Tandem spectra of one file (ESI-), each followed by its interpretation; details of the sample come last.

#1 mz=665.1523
(179.0352 100) "C9H7O4-"; (135.0455 96) "C8H7O2-"
(57.0345 18) "C3H5O-"; (161.0247 18) "C9H5O3-"
(145.0298 15) "C9H5O2-"; (487.1260 13) "C24H23O11-"
(265.0717 11) "C13H13O6-"; (503.1203 11) "C24H23O12-"
(61.9884 10); (59.0139 10) "C2H3O2-"
(163.0403 9) "C9H7O3-"; (133.0296 9) "C8H5O2-"
(99.0453 9) "C5H7O2-"; (96.9602 8)
(119.0505 8) "C8H7O-"; (101.0247 6) "C4H5O3-"
(151.0399 6) "C8H7O3-"; (205.0507 5) "C11H9O4-"
(665.1520 5) "C33H29O15- precursor"; (165.0560 4) "C9H9O3-"
(134.0377 4); (307.0818 4) "C15H15O7-"
(521.2056 4); (235.0617 4) "C12H11O5-"
(117.0348 4); (150.0321 4)
(177.0198 4); (195.0297 4)
What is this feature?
Ion formula probably C33H29O15-. Collision energy 27.5.

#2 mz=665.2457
(341.1394 100) "C20H21O5-"; (311.0929 49) "C18H15O5-"
(326.1161 46) "C19H18O5-•"; (283.0977 18) "C17H15O4-"
(99.0453 16) "C5H7O2-"; (342.1429 5)
(59.0139 4) "C2H3O2-"; (255.1032 4)
Best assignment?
C32H41O15-; most likely C32H42O15 as [M-H]-. No structure assigned. Collision energy 27.5.

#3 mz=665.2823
(665.2853 100) "C33H45O14- precursor"; (299.1656 81) "C19H23O3-"
(298.1576 50) "C19H22O3-•"; (59.0139 43) "C2H3O2-"
(73.0296 39) "C3H5O2-"; (269.1550 37) "C18H21O2-"
(101.0246 32) "C4H5O3-"; (281.1549 23) "C19H21O2-"
(71.0138 19) "C3H3O2-"; (240.1157 11) "C16H16O2-•"
(89.0245 11) "C3H5O3-"; (383.1200 9) "C14H23O12-"
(83.0139 9) "C4H3O2-"; (113.0245 9) "C5H5O3-"
(280.1477 8); (85.0296 8) "C4H5O2-"
(161.0455 7) "C6H9O5-"; (179.0559 7) "C6H11O6-"
(253.1245 6) "C17H17O2-"; (341.1096 5) "C12H21O11-"
(268.1470 5); (135.0456 5) "C8H7O2-"
(283.1359 5); (143.0354 4) "C6H7O4-"
(241.1605 4) "C17H21O-"; (443.2077 4) "C25H31O7-"
(461.2209 4); (119.0355 4) "C4H7O4-"
What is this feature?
C33H45O14-; most likely C33H46O14 as [M-H]-. No structure assigned. Collision energy 27.5.

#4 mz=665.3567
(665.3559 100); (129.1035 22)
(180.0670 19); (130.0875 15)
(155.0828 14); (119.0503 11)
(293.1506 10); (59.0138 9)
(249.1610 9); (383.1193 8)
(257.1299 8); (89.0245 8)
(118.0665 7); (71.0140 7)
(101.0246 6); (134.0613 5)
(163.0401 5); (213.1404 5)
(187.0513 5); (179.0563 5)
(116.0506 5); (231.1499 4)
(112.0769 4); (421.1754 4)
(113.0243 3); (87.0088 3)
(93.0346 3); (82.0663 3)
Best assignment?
Tentative formulas, best first: C36H49N4O8-, score 0.10. By mass alone: 155.0828 C7H11N2O2-, 130.0875 C6H12NO2-, 129.1035 C6H13N2O-, 118.0665 C8H8N-, 116.0506 C8H6N-, 113.0243 C5H5O3-, 112.0769 C6H10NO-, 101.0246 C4H5O3-, 93.0346 C6H5O-, 89.0245 C3H5O3-, 87.0088 C3H3O3-, 82.0663 C5H8N-, 71.0140 C3H3O2-, 59.0138 C2H3O2-. Collision energy 27.5.

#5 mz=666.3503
(623.3442 100) "C33H51O11-"; (387.2553 34) "C24H35O4-"
(405.2650 24) "C24H37O5-"; (59.0138 17) "C2H3O2-"
(624.3445 11); (71.0138 10) "C3H3O2-"
(235.0822 9) "C9H15O7-"; (369.2430 8) "C24H33O3-"
(89.0245 7) "C3H5O3-"; (101.0244 7) "C4H5O3-"
(113.0248 6) "C5H5O3-"; (359.2588 5) "C23H35O3-"
(263.1667 4); (343.2636 4) "C23H35O2-"
(351.2311 3); (401.0786 3)
Best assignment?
Ion formula probably C34H52NO12-. Collision energy 27.5.

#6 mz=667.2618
(443.2079 100) "C25H31O7-"; (361.1659 69) "C20H25O6-"
(99.0453 29) "C5H7O2-"; (343.1550 17) "C20H23O5-"
(81.0347 16) "C5H5O-"; (165.0560 14) "C9H9O3-"
(121.0296 10) "C7H5O2-"; (313.1454 9) "C19H21O4-"
(122.0376 8); (444.2117 8)
(346.1422 8); (328.1321 5)
(147.0453 5) "C9H7O2-"; (161.0608 5) "C10H9O2-"
(179.0713 4) "C10H11O3-"; (59.0139 4)
(109.0295 4); (298.1216 4)
(362.1693 3)
Identity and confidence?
Ion formula probably C32H43O15-. Collision energy 27.5.

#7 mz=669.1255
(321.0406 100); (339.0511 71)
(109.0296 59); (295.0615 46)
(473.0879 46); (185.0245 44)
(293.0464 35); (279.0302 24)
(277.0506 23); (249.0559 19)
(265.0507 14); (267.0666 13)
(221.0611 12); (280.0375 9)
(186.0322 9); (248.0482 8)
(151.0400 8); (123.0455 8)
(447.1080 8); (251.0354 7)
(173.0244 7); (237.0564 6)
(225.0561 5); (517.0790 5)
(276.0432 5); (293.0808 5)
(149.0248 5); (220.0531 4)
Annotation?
Tentative formulas, best first: C35H25O14-, score 0.62. If right, neutral C35H26O14, [M-H]-. Under C35H25O14-: fragment formulas: 517.0790 C27H17O11-, 473.0879 C26H17O9-, 447.1080 C25H19O8-, 339.0511 C18H11O7-, 295.0615 C17H11O5-, 293.0464 C17H9O5-, 277.0506 C17H9O4-, 267.0666 C16H11O4-, 265.0507 C16H9O4-, 249.0559 C16H9O3-, 237.0564 C15H9O3-, 225.0561 C14H9O3-, 221.0611 C15H9O2-, 151.0400 C8H7O3-, 149.0248 C8H5O3-, 123.0455 C7H7O2-, 109.0296 C6H5O2-. Collision energy 27.5.

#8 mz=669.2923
(135.0454 100) "C8H7O2-"; (179.0352 61) "C9H7O4-"
(161.0246 42) "C9H5O3-"; (669.2935 41) "C36H45O12- precursor"
(507.2610 25) "C27H39O9-"; (133.0297 15) "C8H5O2-"
(197.0455 12) "C9H9O5-"; (134.0377 10) "C8H6O2-•"
(341.0668 10) "C18H13O7-"; (72.9931 8) "C2HO3-"
(359.0765 3)
What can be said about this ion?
Ion formula probably C36H45O12-. Collision energy 27.5.

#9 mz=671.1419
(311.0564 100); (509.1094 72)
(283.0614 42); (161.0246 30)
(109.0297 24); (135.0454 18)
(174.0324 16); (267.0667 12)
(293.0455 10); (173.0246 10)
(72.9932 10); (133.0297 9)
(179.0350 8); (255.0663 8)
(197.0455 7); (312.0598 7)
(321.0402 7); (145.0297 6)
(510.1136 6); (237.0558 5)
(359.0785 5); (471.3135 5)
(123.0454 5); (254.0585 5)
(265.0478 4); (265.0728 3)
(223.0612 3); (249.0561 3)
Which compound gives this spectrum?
Tentative formulas, best first: C35H27O14-, score 0.21. By mass alone: 109.0297 C6H5O2-, 72.9932 C2HO3-. Collision energy 27.5.

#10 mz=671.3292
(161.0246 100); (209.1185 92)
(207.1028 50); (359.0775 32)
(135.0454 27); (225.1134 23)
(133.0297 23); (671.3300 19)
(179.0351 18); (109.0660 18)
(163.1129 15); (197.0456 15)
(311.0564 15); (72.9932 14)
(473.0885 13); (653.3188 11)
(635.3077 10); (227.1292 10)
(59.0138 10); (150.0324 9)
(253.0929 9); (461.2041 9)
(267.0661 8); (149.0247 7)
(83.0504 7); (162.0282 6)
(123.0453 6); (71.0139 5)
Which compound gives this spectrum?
Tentative formulas, best first: C33H51O14-, score 0.85; C34H47N4O10-, score 0.10. If right, neutral C33H52O14, [M-H]-. Under C33H51O14-: main product ions: 653.3188 C33H49O13-, 635.3077 C33H47O12-, 461.2041 C21H33O11-, 359.0775 C18H15O8-, 311.0564 C17H11O6-, 267.0661 C16H11O4-, 253.0929 C9H17O8-, 227.1292 C12H19O4-, 225.1134 C12H17O4-, 209.1185 C12H17O3-, 207.1028 C12H15O3-, 197.0456 C9H9O5-, 179.0351 C9H7O4-, 163.1129 C11H15O-, 161.0246 C9H5O3-, 149.0247 C8H5O3-, 135.0454 C8H7O2-, 133.0297 C8H5O2-, 123.0453 C7H7O2-, 109.0660 C7H9O-, 83.0504 C5H7O-, 72.9932 C2HO3-, 71.0139 C3H3O2-, 59.0138 C2H3O2-. Mass differences fit H2O to 653.3188, 2 H2O to 635.3077. Collision energy 27.5.

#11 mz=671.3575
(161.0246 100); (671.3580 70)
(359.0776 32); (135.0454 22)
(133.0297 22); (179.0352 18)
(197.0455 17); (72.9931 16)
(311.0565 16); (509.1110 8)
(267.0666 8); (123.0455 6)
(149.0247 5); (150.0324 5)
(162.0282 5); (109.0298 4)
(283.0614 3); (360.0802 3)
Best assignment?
Tentative formulas, best first: C41H51O8-, score 0.23. By mass alone: 123.0455 C7H7O2-, 72.9931 C2HO3-. Collision energy 27.5.

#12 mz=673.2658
(161.0246 100) "C9H5O3-"; (135.0454 65) "C8H7O2-"
(179.0352 63) "C9H7O4-"; (359.0775 54) "C18H15O8-"
(133.0296 33) "C8H5O2-"; (178.0274 22) "C9H6O4-•"
(134.0377 19) "C8H6O2-•"; (315.1967 13) "C20H27O3-"
(116.9287 13); (197.0456 12) "C9H9O5-"
(109.0296 12) "C6H5O2-"; (151.0402 11) "C8H7O3-"
(72.9932 11) "C2HO3-"; (221.0457 10) "C11H9O5-"
(357.0617 9) "C18H13O8-"; (137.0243 8) "C7H5O3-"
(177.0194 8) "C9H5O4-"; (161.0612 7) "C10H9O2-"
(313.0719 7) "C17H13O6-"; (673.2670 7) "C38H41O11- precursor"
(162.0297 6); (123.0452 5) "C7H7O2-"
(147.0462 5) "C9H7O2-"; (159.0455 5) "C10H7O2-"
(105.0346 3); (177.0554 3)
(360.0809 3)
Best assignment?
Ion formula probably C38H41O11-. Collision energy 27.5.

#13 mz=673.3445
(209.1186 100) "C12H17O3-"; (227.1292 14) "C12H19O4-"
(161.0247 10) "C9H5O3-"; (253.0932 6) "C9H17O8-"
(83.0504 5) "C5H7O-"; (163.1132 4)
(162.0281 4); (210.1217 3)
Annotation?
Likely the lipid MGDG 24:4;O4 (C33H54O14, [M-H]-). Collision energy 27.5.

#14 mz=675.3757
(471.3120 100) "C29H43O5-"; (409.3116 12) "C28H41O2-"
(472.3156 11); (391.3019 8) "C28H39O-"
(425.3069 3)
What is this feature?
C37H55O11-; most likely C37H56O11 as [M-H]-. No structure assigned. Collision energy 27.5.

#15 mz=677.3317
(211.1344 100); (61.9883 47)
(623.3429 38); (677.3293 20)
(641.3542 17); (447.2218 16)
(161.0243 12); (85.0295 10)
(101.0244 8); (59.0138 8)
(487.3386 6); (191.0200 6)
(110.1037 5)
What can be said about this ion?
By mass alone: 101.0244 C4H5O3-, 85.0295 C4H5O2-, 59.0138 C2H3O2-. Collision energy 27.5.

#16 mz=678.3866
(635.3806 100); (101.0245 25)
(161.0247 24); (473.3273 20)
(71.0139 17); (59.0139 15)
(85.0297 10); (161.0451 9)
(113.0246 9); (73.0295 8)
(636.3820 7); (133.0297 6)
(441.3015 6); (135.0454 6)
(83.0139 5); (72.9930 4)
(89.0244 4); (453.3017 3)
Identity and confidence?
Tentative formulas, best first: C36H56NO11-, score 0.68. If right, neutral C36H57NO11, [M-H]-. Under C36H56NO11-: fragment formulas: 635.3806 C35H55O10-, 473.3273 C29H45O5-, 441.3015 C28H41O4-, 161.0451 C6H9O5-, 161.0247 C9H5O3-, 135.0454 C8H7O2-, 133.0297 C8H5O2-, 113.0246 C5H5O3-, 101.0245 C4H5O3-, 85.0297 C4H5O2-, 83.0139 C4H3O2-, 73.0295 C3H5O2-, 71.0139 C3H3O2-, 59.0139 C2H3O2-. Mass differences fit HNCO to 635.3806. Collision energy 27.5.

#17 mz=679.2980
(59.0139 100) "C2H3O2-"; (369.1559 80) "C18H25O8-"
(223.1342 68) "C13H19O3-"; (267.1243 56) "C14H19O5-"
(429.1766 56) "C20H29O10-"; (679.2947 30) "C34H47O14- precursor"
(187.1130 29) "C13H15O-"; (135.0456 22) "C8H7O2-"
(635.3046 22); (161.0249 20) "C9H5O3-"
(205.1236 19) "C13H17O2-"; (339.1450 19) "C17H23O7-"
(161.0976 18) "C11H13O-"; (161.1342 16) "C12H17-"
(71.0138 12) "C3H3O2-"; (87.0090 12) "C3H3O3-"
(309.1352 11) "C16H21O6-"; (89.0246 10) "C3H5O3-"
(179.0354 10) "C9H7O4-"; (249.1134 10) "C14H17O4-"
(101.0245 10) "C4H5O3-"; (189.0921 10) "C12H13O2-"
(107.0505 10) "C7H7O-"; (72.9932 9) "C2HO3-"
(185.1341 8) "C14H17-"; (197.0455 8) "C9H9O5-"
(133.0298 7) "C8H5O2-"; (113.0247 7) "C5H5O3-"
Annotation?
Ion formula probably C34H47O14-. Collision energy 27.5.

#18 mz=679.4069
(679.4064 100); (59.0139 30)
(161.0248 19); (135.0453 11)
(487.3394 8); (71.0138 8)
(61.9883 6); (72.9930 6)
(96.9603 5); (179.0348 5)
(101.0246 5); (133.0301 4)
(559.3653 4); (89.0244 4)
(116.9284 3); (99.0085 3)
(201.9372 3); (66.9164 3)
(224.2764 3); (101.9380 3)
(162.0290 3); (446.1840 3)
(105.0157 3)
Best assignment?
Tentative formulas, best first: C38H55N4O7-, score 0.10. By mass alone: 101.0246 C4H5O3-, 99.0085 C4H3O3-, 89.0244 C3H5O3-, 72.9930 C2HO3-, 71.0138 C3H3O2-, 59.0139 C2H3O2-. Collision energy 27.5.

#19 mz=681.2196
(161.0246 100) "C9H5O3-"; (681.2193 64) "C35H37O14- precursor"
(133.0297 41) "C8H5O2-"; (135.0454 27) "C8H7O2-"
(323.0775 27) "C15H15O8-"; (179.0352 18) "C9H7O4-"
(136.0168 13) "C7H4O3-•"; (151.0403 12) "C8H7O3-"
(313.1089 5) "C18H17O5-"; (373.1295 4) "C20H21O7-"
(177.0558 4) "C10H9O3-"; (343.1185 4)
(221.0459 4)
Which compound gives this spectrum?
[M-H]- of C35H38O14; a weak lead is COc1cc(C2OCC3C(c4ccc(OC5OC(COC(=O)C=Cc6ccc(O)c(O)c6)C(O)C(O)C5O)c(OC)c4)OCC23)ccc1O or something close to it. Collision energy 27.5.
Structure candidates for C35H38O14 [M-H]-, most likely first: COc1cc(C2OCC3C(c4ccc(OC5OC(COC(=O)C=Cc6ccc(O)c(O)c6)C(O)C(O)C5O)c(OC)c4)OCC23)ccc1O, p=0.11; something else, p=0.89
